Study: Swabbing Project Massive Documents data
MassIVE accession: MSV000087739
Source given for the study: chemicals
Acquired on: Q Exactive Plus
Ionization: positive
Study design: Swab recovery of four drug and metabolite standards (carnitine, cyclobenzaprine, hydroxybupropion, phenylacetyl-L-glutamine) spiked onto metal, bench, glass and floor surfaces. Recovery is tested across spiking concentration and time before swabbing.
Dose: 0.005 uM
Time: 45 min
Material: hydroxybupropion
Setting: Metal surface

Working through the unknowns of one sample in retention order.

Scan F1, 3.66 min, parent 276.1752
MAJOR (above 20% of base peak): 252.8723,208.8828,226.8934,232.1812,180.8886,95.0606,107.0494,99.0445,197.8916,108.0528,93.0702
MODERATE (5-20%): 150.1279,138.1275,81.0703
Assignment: Fragments with one fitting formula: 138.1275 C9H16N+, 93.0702 C7H9+, 81.0703 C6H9+.

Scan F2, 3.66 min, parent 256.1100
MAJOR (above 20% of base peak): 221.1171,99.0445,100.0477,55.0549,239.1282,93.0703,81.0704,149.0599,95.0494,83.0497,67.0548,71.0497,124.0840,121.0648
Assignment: Fragments with one fitting formula: 93.0703 C7H9+, 83.0497 C5H7O+, 81.0704 C6H9+, 71.0497 C4H7O+, 67.0548 C5H7+, 55.0549 C4H7+.

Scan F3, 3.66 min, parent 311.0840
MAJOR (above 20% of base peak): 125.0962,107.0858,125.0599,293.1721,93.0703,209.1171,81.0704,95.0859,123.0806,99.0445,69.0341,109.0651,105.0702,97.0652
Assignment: [M+H]+ of C12H14N4O4S; probably Sulfadimethoxine, COc1cc(NS(=O)(=O)c2ccc(N)cc2)nc(OC)n1 or a near isomer. This scan alone may not settle the call.
Chance of each structure for C12H14N4O4S [M+H]+: Sulfadimethoxine, COc1cc(NS(=O)(=O)c2ccc(N)cc2)nc(OC)n1 (35%) | Sulfadoxine, COc1ncnc(NS(=O)(=O)c2ccc(N)cc2)c1OC (7%) | sulphamoprine, COc1cc(OC)nc(NS(=O)(=O)c2ccc(N)cc2)n1 (5%) | something else (53%)
Peak assignments: 69.0341 C4H5O+ | 81.0704 C6H9+ | 93.0703 C7H9+ | 95.0859 C7H11+ | 97.0652 C6H9O+ | 99.0445 C5H7O2+ | 105.0702 C8H9+ | 107.0858 C8H11+ | 109.0651 C7H9O+ | 123.0806 C8H11O+ | 125.0599 C7H9O2+ | 125.0962 C8H13O+ | 209.1171 C10H15N3O2+•

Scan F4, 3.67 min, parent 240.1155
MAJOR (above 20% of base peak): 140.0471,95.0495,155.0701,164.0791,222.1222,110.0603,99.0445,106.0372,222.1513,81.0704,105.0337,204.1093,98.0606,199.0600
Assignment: Fragments with one fitting formula: 98.0606 C5H8NO+, 81.0704 C6H9+.

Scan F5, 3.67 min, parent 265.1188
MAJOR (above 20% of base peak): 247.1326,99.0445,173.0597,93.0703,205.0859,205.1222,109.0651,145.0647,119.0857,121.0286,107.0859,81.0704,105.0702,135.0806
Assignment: Best ion formula, uncertain: C13H17N2O4+.
Peak assignments: 81.0704 C6H9+ | 93.0703 C7H9+ | 99.0445 C5H7O2+ | 105.0702 C8H9+ | 107.0859 C8H11+ | 109.0651 C7H9O+ | 119.0857 C9H11+ | 121.0286 C7H5O2+ | 135.0806 C9H11O+ | 145.0647 C10H9O+ | 173.0597 C11H9O2+ (loss of C2H8N2O2) | 205.0859 C12H13O3+ (loss of CH4N2O)

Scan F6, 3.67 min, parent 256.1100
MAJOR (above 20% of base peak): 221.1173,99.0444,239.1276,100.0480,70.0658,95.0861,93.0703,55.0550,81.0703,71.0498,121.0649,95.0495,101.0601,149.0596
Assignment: Fragments with one fitting formula: 95.0861 C7H11+, 93.0703 C7H9+, 81.0703 C6H9+, 71.0498 C4H7O+, 70.0658 C4H8N+, 55.0550 C4H7+. Commonly read as 70.0658 (proline immonium), though other structures fit.

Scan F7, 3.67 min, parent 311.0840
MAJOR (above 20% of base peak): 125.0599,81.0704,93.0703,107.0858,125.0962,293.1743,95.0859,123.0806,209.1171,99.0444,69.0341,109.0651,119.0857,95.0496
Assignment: [M+H]+ of C12H14N4O4S; probably Sulfadimethoxine, COc1cc(NS(=O)(=O)c2ccc(N)cc2)nc(OC)n1 or a near isomer. This scan alone may not settle the call.
Chance of each structure for C12H14N4O4S [M+H]+: Sulfadimethoxine, COc1cc(NS(=O)(=O)c2ccc(N)cc2)nc(OC)n1 (31%) | Sulfadoxine, COc1ncnc(NS(=O)(=O)c2ccc(N)cc2)c1OC (6%) | sulphamoprine, COc1cc(OC)nc(NS(=O)(=O)c2ccc(N)cc2)n1 (5%) | something else (58%)
Peak assignments: 69.0341 C4H5O+ | 81.0704 C6H9+ | 93.0703 C7H9+ | 95.0496 C6H7O+ | 95.0859 C7H11+ | 99.0444 C5H7O2+ | 107.0858 C8H11+ | 109.0651 C7H9O+ | 119.0857 C9H11+ | 123.0806 C8H11O+ | 125.0599 C7H9O2+ | 125.0962 C8H13O+ | 209.1171 C10H15N3O2+•

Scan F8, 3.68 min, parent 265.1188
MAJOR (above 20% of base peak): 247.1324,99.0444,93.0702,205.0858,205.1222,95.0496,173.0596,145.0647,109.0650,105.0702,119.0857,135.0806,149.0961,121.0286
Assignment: Best ion formula, uncertain: C13H17N2O4+.
Peak assignments: 93.0702 C7H9+ | 95.0496 C6H7O+ | 99.0444 C5H7O2+ | 105.0702 C8H9+ | 109.0650 C7H9O+ | 119.0857 C9H11+ | 121.0286 C7H5O2+ | 135.0806 C9H11O+ | 145.0647 C10H9O+ | 149.0961 C10H13O+ | 173.0596 C11H9O2+ (loss of C2H8N2O2) | 205.0858 C12H13O3+ (loss of CH4N2O)
